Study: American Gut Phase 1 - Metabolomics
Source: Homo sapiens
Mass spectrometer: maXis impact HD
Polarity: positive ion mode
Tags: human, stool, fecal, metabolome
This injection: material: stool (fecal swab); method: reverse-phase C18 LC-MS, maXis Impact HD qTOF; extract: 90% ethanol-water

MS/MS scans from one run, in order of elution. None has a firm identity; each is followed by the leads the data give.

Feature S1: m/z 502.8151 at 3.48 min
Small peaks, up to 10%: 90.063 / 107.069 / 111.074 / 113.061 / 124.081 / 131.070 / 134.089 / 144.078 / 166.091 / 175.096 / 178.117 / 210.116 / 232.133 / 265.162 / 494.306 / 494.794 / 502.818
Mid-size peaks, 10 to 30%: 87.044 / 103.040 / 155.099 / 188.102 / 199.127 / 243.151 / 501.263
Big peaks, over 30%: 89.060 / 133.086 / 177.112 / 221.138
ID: Low-mass fragments fit 133.086 C6H13O3+, 89.060 C4H9O2+, 87.044 C4H7O2+.

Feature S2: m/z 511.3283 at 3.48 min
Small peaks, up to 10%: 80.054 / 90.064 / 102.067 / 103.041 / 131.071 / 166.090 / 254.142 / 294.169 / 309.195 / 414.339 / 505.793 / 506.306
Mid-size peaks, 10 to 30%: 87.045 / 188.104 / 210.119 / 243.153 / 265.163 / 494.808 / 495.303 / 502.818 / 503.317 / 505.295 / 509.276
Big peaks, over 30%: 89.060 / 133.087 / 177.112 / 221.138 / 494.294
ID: Ion formula probably C28H47O8+. A better scan would help confirm this. Confidence 0.68.
Peak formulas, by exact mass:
131.071 C6H11O3+
87.045 C4H7O2+

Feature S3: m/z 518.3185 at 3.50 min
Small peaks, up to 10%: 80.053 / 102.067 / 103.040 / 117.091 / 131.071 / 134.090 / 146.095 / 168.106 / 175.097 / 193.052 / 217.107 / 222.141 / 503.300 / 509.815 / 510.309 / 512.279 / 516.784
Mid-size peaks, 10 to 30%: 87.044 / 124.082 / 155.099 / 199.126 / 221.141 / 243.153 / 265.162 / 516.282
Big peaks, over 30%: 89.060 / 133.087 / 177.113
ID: Ion formula probably C22H48NO12+. The call may need more than this one scan. Confidence 0.56.
Peak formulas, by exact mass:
221.141 C13H19NO2+•
217.107 C10H17O5+
177.113 C8H17O4+
175.097 C8H15O4+
133.087 C6H13O3+
131.071 C6H11O3+
117.091 C6H13O2+
103.040 C4H7O3+
89.060 C4H9O2+
87.044 C4H7O2+

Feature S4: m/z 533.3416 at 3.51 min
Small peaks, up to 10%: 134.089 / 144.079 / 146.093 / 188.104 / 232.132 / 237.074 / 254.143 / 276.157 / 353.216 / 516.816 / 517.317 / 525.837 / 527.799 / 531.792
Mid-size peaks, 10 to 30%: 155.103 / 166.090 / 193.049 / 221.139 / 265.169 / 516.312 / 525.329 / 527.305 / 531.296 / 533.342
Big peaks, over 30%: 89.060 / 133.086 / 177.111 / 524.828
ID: Low-mass fragments fit 133.086 C6H13O3+, 89.060 C4H9O2+.

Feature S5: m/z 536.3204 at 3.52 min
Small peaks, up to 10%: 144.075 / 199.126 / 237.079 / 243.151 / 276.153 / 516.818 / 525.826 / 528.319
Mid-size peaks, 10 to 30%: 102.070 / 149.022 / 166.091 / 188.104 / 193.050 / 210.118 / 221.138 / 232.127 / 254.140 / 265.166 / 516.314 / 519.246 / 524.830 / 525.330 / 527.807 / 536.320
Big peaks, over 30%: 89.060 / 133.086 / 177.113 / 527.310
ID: Losses from the precursor: HF to 516.314. Low-mass fragments fit 133.086 C6H13O3+, 89.060 C4H9O2+.

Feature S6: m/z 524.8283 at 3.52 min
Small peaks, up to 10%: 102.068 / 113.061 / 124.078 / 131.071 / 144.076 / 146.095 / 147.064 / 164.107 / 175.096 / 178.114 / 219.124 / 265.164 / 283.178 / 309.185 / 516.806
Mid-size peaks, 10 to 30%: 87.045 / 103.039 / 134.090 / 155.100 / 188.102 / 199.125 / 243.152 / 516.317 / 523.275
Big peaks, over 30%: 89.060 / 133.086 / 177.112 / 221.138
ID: Low-mass fragments fit 133.086 C6H13O3+, 103.039 C4H7O3+, 89.060 C4H9O2+.

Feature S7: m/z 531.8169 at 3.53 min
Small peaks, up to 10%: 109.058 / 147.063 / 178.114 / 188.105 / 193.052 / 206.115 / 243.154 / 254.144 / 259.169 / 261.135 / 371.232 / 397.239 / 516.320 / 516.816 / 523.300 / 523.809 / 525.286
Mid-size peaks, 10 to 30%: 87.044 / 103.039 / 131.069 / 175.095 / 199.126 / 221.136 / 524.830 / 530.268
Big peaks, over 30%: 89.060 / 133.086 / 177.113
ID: Low-mass fragments fit 133.086 C6H13O3+, 103.039 C4H7O3+, 89.060 C4H9O2+, 87.044 C4H7O2+.

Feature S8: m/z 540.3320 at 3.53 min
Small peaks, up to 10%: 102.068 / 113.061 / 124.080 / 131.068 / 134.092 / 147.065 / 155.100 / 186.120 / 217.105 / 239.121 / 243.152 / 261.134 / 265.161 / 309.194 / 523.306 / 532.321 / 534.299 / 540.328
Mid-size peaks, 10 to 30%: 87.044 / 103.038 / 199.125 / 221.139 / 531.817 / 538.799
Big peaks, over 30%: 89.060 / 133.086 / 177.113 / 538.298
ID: Low-mass fragments fit 133.086 C6H13O3+, 89.060 C4H9O2+, 87.044 C4H7O2+.

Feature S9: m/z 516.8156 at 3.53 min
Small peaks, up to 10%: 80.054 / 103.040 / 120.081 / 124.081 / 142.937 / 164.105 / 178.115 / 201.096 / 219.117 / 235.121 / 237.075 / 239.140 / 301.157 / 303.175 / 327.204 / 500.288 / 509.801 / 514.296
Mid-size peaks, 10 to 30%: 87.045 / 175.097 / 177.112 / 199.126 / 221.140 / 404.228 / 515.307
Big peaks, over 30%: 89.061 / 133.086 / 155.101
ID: Low-mass fragments fit 133.086 C6H13O3+.

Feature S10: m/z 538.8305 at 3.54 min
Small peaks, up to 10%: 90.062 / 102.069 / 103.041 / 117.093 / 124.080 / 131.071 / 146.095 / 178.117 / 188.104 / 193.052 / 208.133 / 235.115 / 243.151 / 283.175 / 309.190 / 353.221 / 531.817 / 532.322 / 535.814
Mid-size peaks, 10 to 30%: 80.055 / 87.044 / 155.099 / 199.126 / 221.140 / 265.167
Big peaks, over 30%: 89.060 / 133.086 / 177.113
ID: Low-mass fragments fit 133.086 C6H13O3+, 89.060 C4H9O2+, 87.044 C4H7O2+.

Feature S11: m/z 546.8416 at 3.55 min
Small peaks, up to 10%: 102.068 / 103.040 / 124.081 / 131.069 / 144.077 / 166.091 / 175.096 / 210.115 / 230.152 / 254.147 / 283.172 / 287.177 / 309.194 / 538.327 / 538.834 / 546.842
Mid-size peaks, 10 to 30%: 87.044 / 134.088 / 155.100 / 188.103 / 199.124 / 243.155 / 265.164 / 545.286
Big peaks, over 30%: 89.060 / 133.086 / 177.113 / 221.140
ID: Low-mass fragments fit 144.077 C5H10N3O2+, 133.086 C6H13O3+, 89.060 C4H9O2+, 87.044 C4H7O2+.

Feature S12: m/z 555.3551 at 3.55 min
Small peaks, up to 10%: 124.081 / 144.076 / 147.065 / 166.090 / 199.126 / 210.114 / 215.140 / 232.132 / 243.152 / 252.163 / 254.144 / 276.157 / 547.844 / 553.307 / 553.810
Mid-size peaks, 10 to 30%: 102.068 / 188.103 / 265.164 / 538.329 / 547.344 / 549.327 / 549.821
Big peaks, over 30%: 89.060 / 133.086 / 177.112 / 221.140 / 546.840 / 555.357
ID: Ion formula probably C30H51O9+. A better scan would help confirm this. Confidence 0.73.
Peak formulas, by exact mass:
555.357 C30H51O9+ (precursor)
265.164 C12H25O6+
177.112 C8H17O4+
147.065 C6H11O4+
133.086 C6H13O3+
89.060 C4H9O2+

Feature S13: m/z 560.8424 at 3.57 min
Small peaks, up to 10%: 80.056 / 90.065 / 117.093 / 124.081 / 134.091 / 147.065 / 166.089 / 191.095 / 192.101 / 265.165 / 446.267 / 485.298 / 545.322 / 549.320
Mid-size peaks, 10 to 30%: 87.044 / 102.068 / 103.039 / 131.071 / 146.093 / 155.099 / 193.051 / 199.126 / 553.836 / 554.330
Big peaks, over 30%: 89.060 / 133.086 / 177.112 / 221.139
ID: Low-mass fragments fit 133.086 C6H13O3+, 103.039 C4H7O3+, 89.060 C4H9O2+, 87.044 C4H7O2+.

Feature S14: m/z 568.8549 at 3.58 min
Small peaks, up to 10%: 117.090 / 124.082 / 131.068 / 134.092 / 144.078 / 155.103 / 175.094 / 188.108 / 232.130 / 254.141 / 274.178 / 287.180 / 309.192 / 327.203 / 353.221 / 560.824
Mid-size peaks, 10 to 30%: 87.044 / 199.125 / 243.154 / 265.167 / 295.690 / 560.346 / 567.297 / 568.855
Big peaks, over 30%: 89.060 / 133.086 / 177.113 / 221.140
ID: Low-mass fragments fit 133.086 C6H13O3+, 89.060 C4H9O2+, 87.044 C4H7O2+.

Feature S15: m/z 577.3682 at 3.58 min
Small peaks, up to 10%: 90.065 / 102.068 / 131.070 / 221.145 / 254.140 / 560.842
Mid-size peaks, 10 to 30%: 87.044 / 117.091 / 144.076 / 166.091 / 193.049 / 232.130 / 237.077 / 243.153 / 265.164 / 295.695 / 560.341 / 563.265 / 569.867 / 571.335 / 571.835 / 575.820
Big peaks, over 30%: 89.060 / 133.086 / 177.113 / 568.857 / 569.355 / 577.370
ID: Losses from the precursor: NH3 to 560.341. Low-mass fragments fit 133.086 C6H13O3+, 131.070 C6H11O3+, 117.091 C6H13O2+, 89.060 C4H9O2+, 87.044 C4H7O2+.

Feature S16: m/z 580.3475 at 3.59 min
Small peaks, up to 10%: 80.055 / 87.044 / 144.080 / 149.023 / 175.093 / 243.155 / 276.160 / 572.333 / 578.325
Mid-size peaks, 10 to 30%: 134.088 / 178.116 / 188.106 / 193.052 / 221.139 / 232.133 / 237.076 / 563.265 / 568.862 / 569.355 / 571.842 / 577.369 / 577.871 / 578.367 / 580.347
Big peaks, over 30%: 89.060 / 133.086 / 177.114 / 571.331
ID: Low-mass fragments fit 133.086 C6H13O3+, 89.060 C4H9O2+, 87.044 C4H7O2+.

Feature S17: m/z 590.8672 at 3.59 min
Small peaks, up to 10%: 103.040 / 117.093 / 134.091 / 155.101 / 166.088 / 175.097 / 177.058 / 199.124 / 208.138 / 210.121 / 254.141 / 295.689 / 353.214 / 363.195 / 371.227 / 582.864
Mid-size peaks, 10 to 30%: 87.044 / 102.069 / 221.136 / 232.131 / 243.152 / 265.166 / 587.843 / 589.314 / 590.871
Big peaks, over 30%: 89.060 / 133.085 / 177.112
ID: Low-mass fragments fit 89.060 C4H9O2+, 87.044 C4H7O2+.

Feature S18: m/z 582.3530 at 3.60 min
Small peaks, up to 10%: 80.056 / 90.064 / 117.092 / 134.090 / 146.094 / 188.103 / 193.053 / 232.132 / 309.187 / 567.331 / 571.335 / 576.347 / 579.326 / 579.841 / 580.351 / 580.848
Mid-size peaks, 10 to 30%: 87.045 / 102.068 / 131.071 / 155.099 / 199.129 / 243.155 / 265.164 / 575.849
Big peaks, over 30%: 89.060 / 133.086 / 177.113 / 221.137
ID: Low-mass fragments fit 133.086 C6H13O3+, 117.092 C6H13O2+, 89.060 C4H9O2+.

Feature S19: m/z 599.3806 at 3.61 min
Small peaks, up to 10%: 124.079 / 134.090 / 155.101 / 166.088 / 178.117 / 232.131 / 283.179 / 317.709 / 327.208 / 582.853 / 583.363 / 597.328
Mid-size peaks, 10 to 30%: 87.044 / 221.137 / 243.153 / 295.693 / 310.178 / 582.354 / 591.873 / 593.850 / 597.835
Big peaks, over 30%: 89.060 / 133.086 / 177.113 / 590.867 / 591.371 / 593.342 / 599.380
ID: Losses from the precursor: NH3 to 582.354. Low-mass fragments fit 133.086 C6H13O3+, 89.060 C4H9O2+, 87.044 C4H7O2+.
